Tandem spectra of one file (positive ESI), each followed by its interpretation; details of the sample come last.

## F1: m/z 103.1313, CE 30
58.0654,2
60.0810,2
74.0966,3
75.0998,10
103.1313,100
The ion is C6H16N+. The selected precursor is its M+1 isotope peak. RT = 224 s

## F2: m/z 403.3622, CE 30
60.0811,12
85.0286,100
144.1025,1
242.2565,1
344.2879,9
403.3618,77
Small ions: 85.0286 C4H5O2+, 60.0811 C3H10N+. Possible markers: 85.0286 (the acylcarnitine marker). RT = 224 s

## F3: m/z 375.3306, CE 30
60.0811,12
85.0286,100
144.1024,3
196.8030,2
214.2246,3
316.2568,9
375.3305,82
Small ions: 85.0286 C4H5O2+, 60.0811 C3H10N+. Possible markers: 85.0286 (the acylcarnitine marker). RT = 225 s

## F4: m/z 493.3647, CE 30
76.0395,3
107.0855,2
109.1013,2
145.1016,13 = C11H13+
147.1174,3
149.1328,6 = C11H17+
161.1325,2
199.1485,4 = C15H19+
201.1638,4
213.1646,3
215.1798,5 = C16H23+
227.1803,2
245.1532,4
259.1697,2
309.2583,56
319.2429,6
337.2530,20
355.2637,40
373.2744,16 = C24H37O3+ (C4H12N2O2 lost)
412.2848,7 = C26H38NO3+ (C2H11NO2 lost)
430.2960,24 = C26H40NO4+ (C2H9NO lost)
448.3066,100 = C26H42NO5+ (C2H7N lost)
Ion C28H49N2O5+, likely [M+NH4]+ of C28H45NO5; structure open. Confidence 0.81. RT = 225 s

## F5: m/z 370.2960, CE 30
60.0811,14 = C3H10N+
69.0701,2
83.0855,2
85.0286,100 = C4H5O2+
97.1014,2
109.1012,2
111.1171,1
121.1012,2
135.1174,2
144.1024,3
191.1801,4
196.8810,1
209.1905,3
311.2226,8 = C18H31O4+ (C3H9N lost)
370.2959,82 = C21H40NO4+ precursor
Ion C21H40NO4+, likely [M]+ of C21H40NO4; structure open. Likely class: Fatty Acyls. Confidence 0.89. RT = 226 s

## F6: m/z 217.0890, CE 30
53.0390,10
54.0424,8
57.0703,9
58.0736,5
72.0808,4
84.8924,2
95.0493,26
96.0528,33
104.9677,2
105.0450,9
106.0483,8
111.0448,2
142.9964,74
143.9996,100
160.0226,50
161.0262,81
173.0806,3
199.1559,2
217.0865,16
Likely magnesium adduct ion: MgC4H16N3O4Na+. Confidence 0.55. RT = 226 s

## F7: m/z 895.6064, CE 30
76.0397,1
145.1016,8 = C11H13+
147.1173,2
149.1328,4
161.1326,1
199.1488,2
201.1643,2
213.1640,2
215.1802,3
227.1446,1
227.1799,2
245.1542,3
255.1760,1
309.2583,45 = C23H33+
319.2428,5 = C24H31+
327.2697,2
337.2533,16 = C24H33O+
355.2640,30 = C24H35O2+
373.2746,12 = C24H37O3+
412.2857,5 = C26H38NO3+
430.2964,18 = C26H40NO4+
448.3067,100 = C26H42NO5+
Ion formula probably C52H83N2O10+. Confidence 0.89. RT = 226 s

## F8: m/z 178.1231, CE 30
107.0732,1 = C7H9N+•
119.0494,1 = C8H7O+ (C3H9N lost)
136.1109,1
178.1230,100 = C11H16NO+ precursor
Ion C11H16NO+, likely [M+H]+ of C11H15NO; structure open. Confidence 0.88. RT = 228 s.
Ranked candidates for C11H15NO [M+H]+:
  1-(3-ethyl-6,7-dihydro-5H-pyrrolizin-1-yl)ethanone, CCc1cc(C(C)=O)c2n1CCC2 9%
  4-propyl-1,3,3a,7a-tetrahydroindol-2-one, CCCC1=CC=CC2NC(=O)CC12 4%
  none of these 87%

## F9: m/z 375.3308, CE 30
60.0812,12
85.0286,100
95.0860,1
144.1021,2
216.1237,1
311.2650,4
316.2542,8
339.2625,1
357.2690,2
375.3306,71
Small ions: 85.0286 C4H5O2+, 60.0812 C3H10N+. Possible markers: 85.0286 (the acylcarnitine marker). RT = 228 s

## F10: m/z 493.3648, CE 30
76.0395,3
107.0856,2
109.1015,2
145.1016,14 = C11H13+
147.1170,2
149.1329,5 = C11H17+
161.1329,2
199.1491,3
201.1645,3
213.1639,2
215.1797,4
227.1804,2
245.1537,4
309.2585,57
319.2431,6
327.2694,2
337.2534,19
355.2642,41
373.2749,16 = C24H37O3+ (C4H12N2O2 lost)
412.2847,8 = C26H38NO3+ (C2H11NO2 lost)
430.2966,24 = C26H40NO4+ (C2H9NO lost)
448.3069,100 = C26H42NO5+ (C2H7N lost)
Ion C28H49N2O5+, likely [M+NH4]+ of C28H45NO5; structure open. Confidence 0.81. RT = 229 s

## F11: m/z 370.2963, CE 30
60.0811,14 = C3H10N+
69.0702,1
85.0286,100 = C4H5O2+
95.0859,1
97.1015,1
109.1017,2
121.1013,2
135.1173,2
144.1021,3
191.1799,3
209.1911,3
311.2222,8 = C18H31O4+ (C3H9N lost)
370.2958,80 = C21H40NO4+ precursor
Ion C21H40NO4+, likely [M]+ of C21H40NO4; structure open. Confidence 0.89. RT = 229 s

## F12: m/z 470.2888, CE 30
304.1873,1
395.2575,1 = C24H36NaO3+ (C2H5NO2 lost)
413.2679,1 = C24H38NaO4+ (C2H3NO lost)
470.2889,100 = C26H41NNaO5+ precursor
Ion formula probably C26H41NNaO5+. This scan alone may not settle the call. Confidence 0.86. RT = 229 s.
Ranked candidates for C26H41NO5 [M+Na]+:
  CC(CCC(=O)NCC(=O)O)C1CCC2C3C(O)CC4CC(=O)CCC4(C)C3CCC12C (in silico) 8%
  7-oxo-glycolithocholate, CC(CCC(=O)NCC(=O)O)C1CCC2C3C(=O)CC4CC(O)CCC4(C)C3CCC12C 5%
  CC(CCC(=O)NCC(=O)O)C1CCC2C3CCC4CC(O)CCC4(C)C3CC(=O)C12C (in silico) 3%
  none of these 84%

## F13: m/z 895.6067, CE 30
76.0396,1
145.1016,8 = C11H13+
147.1172,1
149.1329,3
199.1487,2
201.1643,2
213.1644,2
215.1801,3
227.1441,1
227.1800,1
245.1541,3
255.1755,2
259.1702,1
309.2584,43 = C23H33+
319.2428,4 = C24H31+
327.2686,2
337.2533,15 = C24H33O+
355.2640,31 = C24H35O2+
373.2746,12 = C24H37O3+
412.2852,6 = C26H38NO3+
430.2962,18 = C26H40NO4+
448.3068,100 = C26H42NO5+
Ion formula probably C52H83N2O10+. Confidence 0.89. RT = 229 s

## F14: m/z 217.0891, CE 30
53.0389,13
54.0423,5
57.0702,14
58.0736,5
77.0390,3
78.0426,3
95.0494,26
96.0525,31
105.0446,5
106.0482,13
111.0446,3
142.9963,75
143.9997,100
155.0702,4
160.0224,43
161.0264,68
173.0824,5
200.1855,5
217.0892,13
Likely magnesium adduct ion: MgC4H16N3O4Na+. Confidence 0.55. RT = 230 s

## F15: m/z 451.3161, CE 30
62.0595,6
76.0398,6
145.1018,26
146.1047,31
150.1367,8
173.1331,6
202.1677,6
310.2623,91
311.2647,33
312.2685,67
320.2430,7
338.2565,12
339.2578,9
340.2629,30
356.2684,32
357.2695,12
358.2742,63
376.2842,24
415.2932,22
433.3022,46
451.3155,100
Mass differences fit C2H5NO2 to 376.2842. Small ions: 173.1331 C13H17+, 145.1018 C11H13+, 76.0398 C2H6NO2+. RT = 230 s

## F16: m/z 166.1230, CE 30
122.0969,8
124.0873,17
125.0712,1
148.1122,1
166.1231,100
Ion formula probably C10H16NO+. RT = 231 s

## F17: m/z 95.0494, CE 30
55.0547,14
67.0545,68 = C5H7+ (CO lost)
95.0494,100 = C6H7O+ precursor
The ion is C6H7O+. This scan alone may not settle the call. Confidence 0.95. RT = 232 s

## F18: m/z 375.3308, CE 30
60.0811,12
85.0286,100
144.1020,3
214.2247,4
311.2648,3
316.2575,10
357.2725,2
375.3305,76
Small ions: 85.0286 C4H5O2+, 60.0811 C3H10N+. Possible markers: 85.0286 (the acylcarnitine marker). RT = 232 s

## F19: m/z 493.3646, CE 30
76.0395,3
107.0858,3
109.1016,3
145.1015,14 = C11H13+
147.1173,3
149.1329,6 = C11H17+
199.1488,3
201.1642,3
213.1645,3
215.1803,6 = C16H23+
227.1440,2
227.1801,2
245.1551,3
309.2583,55
319.2433,6
327.2687,2
337.2535,19
355.2639,41
373.2742,16 = C24H37O3+ (C4H12N2O2 lost)
412.2854,7 = C26H38NO3+ (C2H11NO2 lost)
430.2959,25 = C26H40NO4+ (C2H9NO lost)
448.3067,100 = C26H42NO5+ (C2H7N lost)
Ion C28H49N2O5+, likely [M+NH4]+ of C28H45NO5; structure open. Confidence 0.81. RT = 232 s

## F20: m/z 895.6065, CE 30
76.0395,2
145.1016,8 = C11H13+
147.1172,2
149.1329,4
199.1487,2
201.1642,2
213.1642,2
215.1802,3
227.1436,1
227.1803,2
245.1544,3
255.1750,2
259.1714,1
309.2584,46 = C23H33+
319.2430,5 = C24H31+
327.2691,2
337.2534,16 = C24H33O+
355.2641,33 = C24H35O2+
373.2746,13 = C24H37O3+
412.2856,6 = C26H38NO3+
430.2964,19 = C26H40NO4+
448.3068,100 = C26H42NO5+
Ion formula probably C52H83N2O10+. Likely class: Steroids and steroid derivatives. Confidence 0.89. RT = 233 s

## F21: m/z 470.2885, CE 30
395.2560,1 = C24H36NaO3+ (C2H5NO2 lost)
413.2675,1 = C24H38NaO4+ (C2H3NO lost)
470.2887,100 = C26H41NNaO5+ precursor
Ion C26H41NNaO5+, likely [M+Na]+ of C26H41NO5; structure open. Confidence 0.83. RT = 233 s.
Ranked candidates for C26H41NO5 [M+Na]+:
  CC(CCC(=O)NCC(=O)O)C1CCC2C3CCC4CC(=O)CCC4(C)C3CC(O)C12C (in silico) 12%
  CC(CCC(=O)NCC(=O)O)C1CCC2C3C(O)CC4CC(=O)CCC4(C)C3CCC12C (in silico) 3%
  none of these 85%

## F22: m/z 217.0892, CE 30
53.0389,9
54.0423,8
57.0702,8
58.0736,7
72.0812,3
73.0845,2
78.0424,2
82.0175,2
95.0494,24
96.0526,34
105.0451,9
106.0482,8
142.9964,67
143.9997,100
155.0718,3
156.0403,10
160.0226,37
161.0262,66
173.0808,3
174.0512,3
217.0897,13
Likely magnesium adduct ion: MgC4H16N3O4Na+. Confidence 0.55. RT = 233 s

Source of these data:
Organism: Homo sapiens
MS platform: Thermo Q Exactive Plus Orbitrap
Time: time point 12
Method: HILIC, positive mode
Material: jejunum lumen supernatant
Run details: factor: Time point 12
Study: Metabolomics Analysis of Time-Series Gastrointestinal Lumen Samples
